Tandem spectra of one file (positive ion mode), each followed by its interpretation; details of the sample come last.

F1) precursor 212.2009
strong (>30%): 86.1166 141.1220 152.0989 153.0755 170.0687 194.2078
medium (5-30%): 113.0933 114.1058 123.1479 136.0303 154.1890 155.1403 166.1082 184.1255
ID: Tentative composition C13H26NO+. Much of the strong signal is not assigned to this ion. It comes off at 74.6 min.

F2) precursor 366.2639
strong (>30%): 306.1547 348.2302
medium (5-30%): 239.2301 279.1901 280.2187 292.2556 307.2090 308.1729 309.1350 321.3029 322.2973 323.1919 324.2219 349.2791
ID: Tentative composition C21H36NO4+. It comes off at 74.6 min.

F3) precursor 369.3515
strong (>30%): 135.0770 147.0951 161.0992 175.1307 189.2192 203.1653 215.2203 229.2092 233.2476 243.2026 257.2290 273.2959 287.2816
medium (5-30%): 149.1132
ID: Composition C27H45+; not identified further. A better scan would help confirm this. Much of the strong signal is not assigned to this ion. It comes off at 74.7 min.

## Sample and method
Source: Homo sapiens
Instrument: LTQ Orbitrap Velos
Preparation in this study: MPLEx chloroform/methanol extraction of cells; lipid (organic) phase dried and analysed by reversed-phase LC-MS/MS on LTQ Orbitrap Velos, positive mode, HSS T3 column.
Method: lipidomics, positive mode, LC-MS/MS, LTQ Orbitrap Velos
Treatment: icMERS-CoV infection
Extract: MPLEx chloroform/methanol, lipid phase
Time: 36 h
Material: primary human airway epithelial cells
Project: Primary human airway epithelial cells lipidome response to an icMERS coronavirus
